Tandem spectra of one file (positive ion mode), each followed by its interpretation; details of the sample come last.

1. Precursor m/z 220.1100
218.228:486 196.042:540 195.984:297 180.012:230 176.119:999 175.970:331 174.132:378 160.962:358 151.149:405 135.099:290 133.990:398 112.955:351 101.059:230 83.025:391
Precursor loses CO2 to 176.119. By mass alone: 83.025 C3H3N2O+. tR 0.8 min.

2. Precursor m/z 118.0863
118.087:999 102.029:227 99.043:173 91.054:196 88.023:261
Tentative composition C5H12NO2+. tR 1.8 min.

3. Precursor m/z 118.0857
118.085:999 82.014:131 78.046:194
The ion is C5H12NO2+. A better scan would help confirm this. tR 0.9 min.

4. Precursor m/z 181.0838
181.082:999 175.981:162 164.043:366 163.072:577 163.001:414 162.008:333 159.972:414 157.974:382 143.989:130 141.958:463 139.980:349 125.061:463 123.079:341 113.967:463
Tentative composition C8H14NaO3+. This ion alone may not settle the call. Much of the strong signal is not assigned to this ion. tR 1.9 min.

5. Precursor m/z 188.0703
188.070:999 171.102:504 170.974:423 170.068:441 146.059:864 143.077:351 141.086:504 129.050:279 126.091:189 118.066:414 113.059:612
Tentative composition C11H10NO2+. tR 1.3 min.

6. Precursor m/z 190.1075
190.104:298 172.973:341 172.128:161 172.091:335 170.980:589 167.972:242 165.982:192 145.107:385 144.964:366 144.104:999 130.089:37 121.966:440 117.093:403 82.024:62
The ion is C8H16NO4+. A better scan would help confirm this. Much of the strong signal is not assigned to this ion. tR 2.1 min.

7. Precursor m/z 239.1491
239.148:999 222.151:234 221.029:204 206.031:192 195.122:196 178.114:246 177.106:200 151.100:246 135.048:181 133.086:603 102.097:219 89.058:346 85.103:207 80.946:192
The ion is C10H23O6+. A better scan would help confirm this. Much of the strong signal is not assigned to this ion. tR 2.0 min.

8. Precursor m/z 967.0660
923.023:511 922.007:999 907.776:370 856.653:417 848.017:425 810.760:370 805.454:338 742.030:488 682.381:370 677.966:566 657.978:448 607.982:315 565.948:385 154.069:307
Precursor loses C2H7N to 922.007. tR 0.8 min.

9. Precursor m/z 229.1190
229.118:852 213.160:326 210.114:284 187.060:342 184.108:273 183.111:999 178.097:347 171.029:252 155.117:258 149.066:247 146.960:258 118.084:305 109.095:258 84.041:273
The ion is C10H17N2O4+. A better scan would help confirm this. tR 1.6 min.

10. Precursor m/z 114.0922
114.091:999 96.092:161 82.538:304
Tentative composition C6H12NO+. A better scan would help confirm this. tR 1.2 min.

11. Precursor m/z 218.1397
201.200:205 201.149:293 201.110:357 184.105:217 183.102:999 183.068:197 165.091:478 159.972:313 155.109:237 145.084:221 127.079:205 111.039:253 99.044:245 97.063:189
Tentative composition C10H20NO4+. tR 2.1 min.

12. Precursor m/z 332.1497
314.730:23 299.263:66 258.899:128 255.126:175 249.063:175 220.902:155 176.046:202 163.070:257 153.088:132 149.059:999 [C9H9O2+] 131.070:120 [C6H11O3+] 127.151:303 105.033:233 [C7H5O+]
Tentative composition C18H22NO5+. tR 1.6 min.
Candidates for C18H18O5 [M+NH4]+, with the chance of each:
Diethylene glycol dibenzoate, O=C(OCCOCCOC(=O)c1ccccc1)c1ccccc1 (0.30)
none of these (0.70)

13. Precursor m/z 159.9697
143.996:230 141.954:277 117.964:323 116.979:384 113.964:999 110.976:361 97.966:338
Tentative composition C4H2NO4S+. A better scan would help confirm this. tR 1.8 min.

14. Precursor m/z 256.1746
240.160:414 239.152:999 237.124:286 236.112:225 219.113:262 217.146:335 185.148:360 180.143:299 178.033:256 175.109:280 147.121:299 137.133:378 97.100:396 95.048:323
The ion is C10H26NO6+. A better scan would help confirm this. tR 1.9 min.

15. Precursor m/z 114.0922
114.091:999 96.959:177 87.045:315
The ion is C6H12NO+. A better scan would help confirm this. tR 0.9 min.

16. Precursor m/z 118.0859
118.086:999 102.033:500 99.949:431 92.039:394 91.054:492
Tentative composition C5H12NO2+. A better scan would help confirm this. Much of the strong signal is not assigned to this ion. tR 1.2 min.

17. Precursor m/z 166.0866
166.088:743 [precursor] 150.073:27 149.091:38 149.060:118 [C9H9O2+ loss of NH3] 131.047:50 121.084:128 120.080:999 [C8H10N+ phenylalanine immonium] 120.044:33 106.889:27 104.063:37 103.054:94 [C8H7+ loss of CH5NO2] 93.070:33 89.003:29 84.959:40
[M+H]+ of C9H11NO2, probably Phenylalanine, NC(Cc1ccccc1)C(=O)O. Class: Carboxylic acids and derivatives. tR 0.8 min.
Candidates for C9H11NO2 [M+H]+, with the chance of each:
Phenylalanine, NC(Cc1ccccc1)C(=O)O (0.90)
none of these (0.10)

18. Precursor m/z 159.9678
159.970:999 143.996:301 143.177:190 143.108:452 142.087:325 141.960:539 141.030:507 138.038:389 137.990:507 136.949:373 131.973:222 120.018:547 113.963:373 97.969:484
Likely inorganic or metal-containing ion. A better scan would help confirm this. tR 1.1 min.

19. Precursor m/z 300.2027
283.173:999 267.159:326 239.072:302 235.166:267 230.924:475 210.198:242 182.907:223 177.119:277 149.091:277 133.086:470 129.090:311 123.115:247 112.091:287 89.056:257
The ion is C12H30NO7+. A better scan would help confirm this. Much of the strong signal is not assigned to this ion. tR 2.1 min.

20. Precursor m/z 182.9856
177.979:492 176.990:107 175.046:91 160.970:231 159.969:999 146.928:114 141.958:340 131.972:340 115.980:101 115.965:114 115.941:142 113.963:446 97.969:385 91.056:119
Likely inorganic or metal-containing ion. tR 0.8 min.

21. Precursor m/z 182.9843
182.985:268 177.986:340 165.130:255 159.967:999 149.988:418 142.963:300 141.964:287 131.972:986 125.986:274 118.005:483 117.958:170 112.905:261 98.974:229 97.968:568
Likely inorganic or metal-containing ion. A better scan would help confirm this. tR 1.6 min.

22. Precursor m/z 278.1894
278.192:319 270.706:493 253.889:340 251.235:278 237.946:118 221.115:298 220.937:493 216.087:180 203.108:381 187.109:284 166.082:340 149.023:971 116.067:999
Tentative composition C20H24N+. A better scan would help confirm this. Much of the strong signal is not assigned to this ion. tR 1.4 min.

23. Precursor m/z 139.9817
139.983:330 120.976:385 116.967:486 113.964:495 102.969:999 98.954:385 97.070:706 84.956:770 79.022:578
Likely inorganic or metal-containing ion. tR 1.4 min.

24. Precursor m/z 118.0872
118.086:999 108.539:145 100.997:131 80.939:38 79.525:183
Tentative composition C5H12NO2+. A better scan would help confirm this. tR 1.0 min.

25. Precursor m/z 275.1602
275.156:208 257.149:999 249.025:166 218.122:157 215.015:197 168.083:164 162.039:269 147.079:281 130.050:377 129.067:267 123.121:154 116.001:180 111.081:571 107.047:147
Tentative composition C12H23N2O5+. tR 2.1 min.

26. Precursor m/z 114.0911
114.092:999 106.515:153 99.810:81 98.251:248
Tentative composition C6H12NO+. A better scan would help confirm this. tR 1.1 min.

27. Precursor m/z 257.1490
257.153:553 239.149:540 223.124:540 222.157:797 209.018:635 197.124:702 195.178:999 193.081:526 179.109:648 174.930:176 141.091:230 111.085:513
The ion is C12H21N2O4+. A better scan would help confirm this. Much of the strong signal is not assigned to this ion. tR 2.1 min.

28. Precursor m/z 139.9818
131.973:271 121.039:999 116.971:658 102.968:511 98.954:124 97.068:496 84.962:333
Likely inorganic or metal-containing ion. A better scan would help confirm this. tR 1.0 min.

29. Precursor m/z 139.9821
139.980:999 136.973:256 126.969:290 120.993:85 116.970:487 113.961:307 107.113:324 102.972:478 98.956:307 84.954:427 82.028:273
Likely inorganic or metal-containing ion. A better scan would help confirm this. tR 1.9 min.

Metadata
Organism: Homo sapiens
Acquired on: maXis
Sample: clinical group: healthy; time: week 6.5; treatment: common beauty products applied; method: C18 positive ESI, maXis Q-TOF; material: skin swab, Arm
Title: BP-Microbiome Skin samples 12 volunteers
